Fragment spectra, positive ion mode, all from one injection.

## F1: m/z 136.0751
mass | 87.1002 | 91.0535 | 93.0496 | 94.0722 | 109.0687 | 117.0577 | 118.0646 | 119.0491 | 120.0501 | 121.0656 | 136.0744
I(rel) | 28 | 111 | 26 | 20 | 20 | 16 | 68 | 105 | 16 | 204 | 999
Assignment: Precursor loses NH3 to 119.0491, H2O to 118.0646, CH3NO to 91.0535. Ion formula C8H10NO+; adduct and structure open. This scan alone may not settle the call. (p = 0.98). Observed at 0.5 min.

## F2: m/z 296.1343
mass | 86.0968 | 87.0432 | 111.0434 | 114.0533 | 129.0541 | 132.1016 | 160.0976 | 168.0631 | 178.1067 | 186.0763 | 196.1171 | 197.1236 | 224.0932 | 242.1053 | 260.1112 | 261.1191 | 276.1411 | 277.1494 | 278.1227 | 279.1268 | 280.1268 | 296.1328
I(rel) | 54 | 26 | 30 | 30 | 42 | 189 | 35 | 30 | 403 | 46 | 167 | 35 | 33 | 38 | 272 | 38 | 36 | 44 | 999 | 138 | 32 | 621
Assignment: Precursor loses H2O to 278.1227. Fragments: 278.1227 C11H20NO7+, 260.1112 C11H18NO6+, 178.1067 C7H16NO4+. Ion C11H22NO8+, likely [M+H]+ of C11H21NO8; structure open. (p = 0.73). Observed at 0.6 min.
Ranked candidates for C11H21NO8 [M+H]+: CN(CC(O)C(O)C(O)C(O)CO)C(=O)CCC(=O)O (in silico) 0.12; other 0.88

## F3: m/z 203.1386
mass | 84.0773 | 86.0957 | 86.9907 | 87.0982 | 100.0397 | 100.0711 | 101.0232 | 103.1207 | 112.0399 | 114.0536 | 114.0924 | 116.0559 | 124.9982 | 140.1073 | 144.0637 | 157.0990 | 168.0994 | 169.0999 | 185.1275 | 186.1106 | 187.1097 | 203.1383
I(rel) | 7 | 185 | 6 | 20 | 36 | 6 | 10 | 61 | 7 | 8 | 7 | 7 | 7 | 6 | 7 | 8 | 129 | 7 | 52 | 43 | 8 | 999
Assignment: Precursor loses NH3 to 186.1106, H2O to 185.1275. Ion C9H19N2O3+, likely [M+H]+ of C9H18N2O3; structure open. This scan alone may not settle the call. (p = 0.75). Observed at 0.6 min.
Ranked candidates for C9H18N2O3 [M+H]+: Leu-ala, CC(C)CC(N)C(=O)NC(C)C(=O)O 0.13; Ala-Ile, CCC(C)C(NC(=O)C(C)N)C(=O)O 0.05; Ala-Leu, CC(C)CC(NC(=O)C(C)N)C(=O)O 0.03; other 0.79

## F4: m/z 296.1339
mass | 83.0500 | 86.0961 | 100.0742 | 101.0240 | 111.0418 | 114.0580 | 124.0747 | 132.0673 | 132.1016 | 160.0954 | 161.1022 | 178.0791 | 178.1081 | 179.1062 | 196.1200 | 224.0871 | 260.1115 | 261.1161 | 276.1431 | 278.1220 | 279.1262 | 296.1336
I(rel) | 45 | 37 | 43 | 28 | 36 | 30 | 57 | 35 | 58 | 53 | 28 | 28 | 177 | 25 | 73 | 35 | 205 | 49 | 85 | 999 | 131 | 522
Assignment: Precursor loses H2O to 278.1220, 2 H2O to 260.1115. Main product ions: 278.1220 C11H20NO7+, 260.1115 C11H18NO6+, 132.1016 C6H14NO2+. Ion C11H22NO8+, likely [M+H]+ of C11H21NO8; structure open. (p = 0.72). Observed at 0.6 min.
Ranked candidates for C11H21NO8 [M+H]+: CN(CC(O)C(O)C(O)C(O)CO)C(=O)CCC(=O)O (in silico) 0.12; other 0.88

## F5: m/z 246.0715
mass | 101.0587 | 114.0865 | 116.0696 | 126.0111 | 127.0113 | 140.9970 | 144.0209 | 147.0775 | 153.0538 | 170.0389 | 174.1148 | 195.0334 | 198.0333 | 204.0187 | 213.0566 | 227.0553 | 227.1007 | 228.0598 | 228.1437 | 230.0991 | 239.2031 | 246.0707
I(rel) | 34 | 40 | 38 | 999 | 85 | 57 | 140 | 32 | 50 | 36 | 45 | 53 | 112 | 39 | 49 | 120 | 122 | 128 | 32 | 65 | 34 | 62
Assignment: Likely iron adduct ion: FeC10H22OS+. (p = 0.53). Observed at 0.8 min.

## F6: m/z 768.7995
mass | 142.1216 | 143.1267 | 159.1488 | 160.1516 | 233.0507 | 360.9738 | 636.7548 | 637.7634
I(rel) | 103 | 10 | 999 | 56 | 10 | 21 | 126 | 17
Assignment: Precursor loses C5H8O4 to 636.7548. Low-mass fragments fit 159.1488 C8H19N2O+. No formula scored well. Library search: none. Observed at 0.8 min.

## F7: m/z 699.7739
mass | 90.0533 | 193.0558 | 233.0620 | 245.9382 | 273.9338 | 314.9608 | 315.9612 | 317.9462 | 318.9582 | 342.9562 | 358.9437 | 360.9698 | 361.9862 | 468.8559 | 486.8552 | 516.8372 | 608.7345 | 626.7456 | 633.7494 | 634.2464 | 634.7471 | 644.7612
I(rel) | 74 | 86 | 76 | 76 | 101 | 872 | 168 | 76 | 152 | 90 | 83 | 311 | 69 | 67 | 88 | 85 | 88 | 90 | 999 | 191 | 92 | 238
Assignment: Likely inorganic or metal-containing ion. (p = 0.65). Observed at 0.8 min.

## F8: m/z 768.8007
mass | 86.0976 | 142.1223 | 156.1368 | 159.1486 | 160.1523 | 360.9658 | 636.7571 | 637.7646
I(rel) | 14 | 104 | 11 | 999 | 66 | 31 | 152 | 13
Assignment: Precursor loses C5H8O4 to 636.7571. Low-mass fragments fit 142.1223 C8H16NO+. No formula scored well. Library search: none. Observed at 0.8 min.

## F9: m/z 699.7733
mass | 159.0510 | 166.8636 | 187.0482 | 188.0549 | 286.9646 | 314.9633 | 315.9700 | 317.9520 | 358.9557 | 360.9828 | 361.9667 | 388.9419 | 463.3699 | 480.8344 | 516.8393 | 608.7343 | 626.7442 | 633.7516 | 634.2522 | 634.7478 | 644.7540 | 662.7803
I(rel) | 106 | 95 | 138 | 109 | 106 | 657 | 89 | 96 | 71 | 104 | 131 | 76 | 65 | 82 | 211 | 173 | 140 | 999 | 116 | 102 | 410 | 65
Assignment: Likely inorganic or metal-containing ion. (p = 0.65). Observed at 0.8 min.

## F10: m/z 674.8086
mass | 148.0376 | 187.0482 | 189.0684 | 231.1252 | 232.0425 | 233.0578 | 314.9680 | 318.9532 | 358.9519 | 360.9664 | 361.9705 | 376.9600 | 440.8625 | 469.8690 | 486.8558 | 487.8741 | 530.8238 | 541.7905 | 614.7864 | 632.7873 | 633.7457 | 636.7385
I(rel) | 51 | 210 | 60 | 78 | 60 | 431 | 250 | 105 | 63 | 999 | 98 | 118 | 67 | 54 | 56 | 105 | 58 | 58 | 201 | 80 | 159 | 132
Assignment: Likely inorganic or metal-containing ion. (p = 0.65). Observed at 0.8 min.

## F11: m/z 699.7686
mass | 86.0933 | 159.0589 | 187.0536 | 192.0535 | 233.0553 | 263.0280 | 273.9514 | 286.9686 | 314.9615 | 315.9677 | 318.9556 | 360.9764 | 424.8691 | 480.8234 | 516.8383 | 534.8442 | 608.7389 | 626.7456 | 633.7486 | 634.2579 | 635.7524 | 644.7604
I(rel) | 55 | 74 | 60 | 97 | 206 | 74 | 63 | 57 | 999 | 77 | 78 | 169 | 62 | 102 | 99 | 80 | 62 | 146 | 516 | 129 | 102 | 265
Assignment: Likely inorganic or metal-containing ion. (p = 0.65). Observed at 0.9 min.

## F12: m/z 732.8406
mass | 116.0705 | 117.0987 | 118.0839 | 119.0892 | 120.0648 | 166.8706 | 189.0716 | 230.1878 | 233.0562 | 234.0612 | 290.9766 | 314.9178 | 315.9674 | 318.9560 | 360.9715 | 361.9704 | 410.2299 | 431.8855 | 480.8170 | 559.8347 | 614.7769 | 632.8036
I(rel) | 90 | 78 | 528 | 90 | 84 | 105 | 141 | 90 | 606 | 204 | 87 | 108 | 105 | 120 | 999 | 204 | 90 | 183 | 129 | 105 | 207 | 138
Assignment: Low-mass fragments fit 120.0648 C4H10NO3+, 116.0705 C5H10NO2+. No formula scored well. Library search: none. Observed at 0.9 min.

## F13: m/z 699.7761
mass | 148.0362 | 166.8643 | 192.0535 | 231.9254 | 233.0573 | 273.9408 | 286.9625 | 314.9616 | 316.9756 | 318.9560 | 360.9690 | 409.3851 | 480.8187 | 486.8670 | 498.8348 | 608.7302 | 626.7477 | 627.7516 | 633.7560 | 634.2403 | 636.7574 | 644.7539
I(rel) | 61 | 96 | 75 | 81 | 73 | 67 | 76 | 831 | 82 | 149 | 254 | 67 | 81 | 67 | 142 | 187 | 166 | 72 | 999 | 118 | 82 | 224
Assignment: Ion formula probably C17H6BrCl2KNO18+. (p = 0.55). Observed at 0.9 min.

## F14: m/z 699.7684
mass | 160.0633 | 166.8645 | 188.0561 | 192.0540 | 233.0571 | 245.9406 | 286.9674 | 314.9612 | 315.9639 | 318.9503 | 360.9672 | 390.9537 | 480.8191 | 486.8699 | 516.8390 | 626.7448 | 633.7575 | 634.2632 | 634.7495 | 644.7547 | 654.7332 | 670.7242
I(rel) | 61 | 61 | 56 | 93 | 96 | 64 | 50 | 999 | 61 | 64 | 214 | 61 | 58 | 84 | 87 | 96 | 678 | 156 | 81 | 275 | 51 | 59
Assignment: Likely inorganic or metal-containing ion. (p = 0.65). Observed at 0.9 min.

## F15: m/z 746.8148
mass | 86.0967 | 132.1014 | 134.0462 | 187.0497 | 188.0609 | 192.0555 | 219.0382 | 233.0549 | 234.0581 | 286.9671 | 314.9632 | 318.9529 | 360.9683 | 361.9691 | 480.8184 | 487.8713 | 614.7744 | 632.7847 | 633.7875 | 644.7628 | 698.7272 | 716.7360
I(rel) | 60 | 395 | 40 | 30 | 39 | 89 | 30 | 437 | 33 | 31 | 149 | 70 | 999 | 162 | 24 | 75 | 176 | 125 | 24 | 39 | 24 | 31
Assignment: Precursor loses C5H8O4 to 614.7744. Low-mass fragments fit 86.0967 C5H12N+. No formula scored well. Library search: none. Observed at 0.9 min.

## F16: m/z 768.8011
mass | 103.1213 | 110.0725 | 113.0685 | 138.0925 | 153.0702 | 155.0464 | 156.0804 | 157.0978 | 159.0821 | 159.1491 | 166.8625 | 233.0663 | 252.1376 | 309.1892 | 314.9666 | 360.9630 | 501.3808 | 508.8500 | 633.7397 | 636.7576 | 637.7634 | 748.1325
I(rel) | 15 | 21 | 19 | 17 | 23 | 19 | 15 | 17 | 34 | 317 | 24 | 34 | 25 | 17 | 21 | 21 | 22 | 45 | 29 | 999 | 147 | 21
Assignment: Precursor loses C5H8O4 to 636.7576. Low-mass fragments fit 159.1491 C8H19N2O+. No formula scored well. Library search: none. Observed at 0.9 min.

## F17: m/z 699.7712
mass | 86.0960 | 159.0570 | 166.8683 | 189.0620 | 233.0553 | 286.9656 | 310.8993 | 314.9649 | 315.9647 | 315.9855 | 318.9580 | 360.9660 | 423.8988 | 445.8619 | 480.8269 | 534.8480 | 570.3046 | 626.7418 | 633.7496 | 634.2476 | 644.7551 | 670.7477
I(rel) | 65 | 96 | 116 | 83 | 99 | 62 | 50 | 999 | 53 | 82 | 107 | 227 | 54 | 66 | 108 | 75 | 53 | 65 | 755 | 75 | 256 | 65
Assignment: Likely inorganic or metal-containing ion. (p = 0.65). Observed at 0.9 min.

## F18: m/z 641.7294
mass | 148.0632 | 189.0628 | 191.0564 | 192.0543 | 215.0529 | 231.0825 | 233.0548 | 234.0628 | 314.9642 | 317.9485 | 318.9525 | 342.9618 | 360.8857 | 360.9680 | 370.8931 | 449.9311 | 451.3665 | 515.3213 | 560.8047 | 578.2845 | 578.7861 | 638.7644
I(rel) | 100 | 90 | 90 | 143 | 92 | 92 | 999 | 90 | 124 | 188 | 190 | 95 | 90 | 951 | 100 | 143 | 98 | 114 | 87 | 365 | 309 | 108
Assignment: Likely inorganic or metal-containing ion. (p = 0.65). Observed at 1.0 min.

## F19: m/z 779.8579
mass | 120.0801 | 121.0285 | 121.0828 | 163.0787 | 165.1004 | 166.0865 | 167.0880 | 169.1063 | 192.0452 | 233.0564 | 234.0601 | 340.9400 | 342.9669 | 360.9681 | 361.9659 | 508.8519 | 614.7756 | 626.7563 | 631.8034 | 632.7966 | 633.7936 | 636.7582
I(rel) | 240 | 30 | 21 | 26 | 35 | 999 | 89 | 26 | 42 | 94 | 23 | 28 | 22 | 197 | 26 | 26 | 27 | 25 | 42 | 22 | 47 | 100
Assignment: Low-mass fragments fit 166.0865 C9H12NO2+, 120.0801 C8H10N+. No formula scored well. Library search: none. Observed at 1.0 min.

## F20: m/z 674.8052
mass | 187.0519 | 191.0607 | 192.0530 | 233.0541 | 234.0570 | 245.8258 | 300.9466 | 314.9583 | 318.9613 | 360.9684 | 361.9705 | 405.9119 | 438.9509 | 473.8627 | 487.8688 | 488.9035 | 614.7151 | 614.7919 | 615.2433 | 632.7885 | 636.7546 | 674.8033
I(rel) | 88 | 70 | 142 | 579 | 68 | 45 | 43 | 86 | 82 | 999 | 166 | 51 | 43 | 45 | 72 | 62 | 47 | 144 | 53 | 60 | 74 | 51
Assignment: Likely inorganic or metal-containing ion. (p = 0.65). Observed at 1.1 min.

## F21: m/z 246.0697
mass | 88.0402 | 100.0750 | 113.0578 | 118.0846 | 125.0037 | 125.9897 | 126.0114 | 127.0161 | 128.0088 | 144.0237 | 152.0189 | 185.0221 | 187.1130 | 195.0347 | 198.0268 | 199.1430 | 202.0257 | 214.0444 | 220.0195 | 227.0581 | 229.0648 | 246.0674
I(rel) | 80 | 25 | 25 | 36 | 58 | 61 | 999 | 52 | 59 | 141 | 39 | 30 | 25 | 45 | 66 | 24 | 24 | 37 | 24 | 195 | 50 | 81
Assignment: Tentative formulas, best first: C12H12N3OS+, score 0.13. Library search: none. Observed at 1.1 min.

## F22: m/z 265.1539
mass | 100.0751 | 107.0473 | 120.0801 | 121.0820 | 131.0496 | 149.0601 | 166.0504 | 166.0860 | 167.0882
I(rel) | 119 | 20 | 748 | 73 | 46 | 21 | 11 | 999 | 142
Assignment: Peaks explained: 166.0860 C9H12NO2+, 120.0801 C8H10N+, 100.0751 C5H10NO+. [M+H]+ of C14H20N2O3; a weak lead is 2-(5-aminopentanoylamino)-3-phenylpropanoic acid, NCCCCC(=O)NC(Cc1ccccc1)C(=O)O or something close to it. Likely class: Carboxylic acids and derivatives. (p = 0.52). Observed at 1.2 min.
Ranked candidates for C14H20N2O3 [M+H]+: 2-(5-aminopentanoylamino)-3-phenylpropanoic acid, NCCCCC(=O)NC(Cc1ccccc1)C(=O)O 0.24; 2-(4-aminopentanoylamino)-3-phenylpropanoic acid, CC(N)CCC(=O)NC(Cc1ccccc1)C(=O)O 0.11; 2-[(4-amino-2-methylbutanoyl)amino]-3-phenylpropanoic acid, CC(CCN)C(=O)NC(Cc1ccccc1)C(=O)O 0.04; other 0.61

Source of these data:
Organism or sample type: Homo sapiens
Instrument: maXis impact HD
Method: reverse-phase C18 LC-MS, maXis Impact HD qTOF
Extract: 90% ethanol-water
Material: stool (fecal swab)
Study: American Gut Phase 1 - Metabolomics
Keywords: human, stool, fecal, metabolome
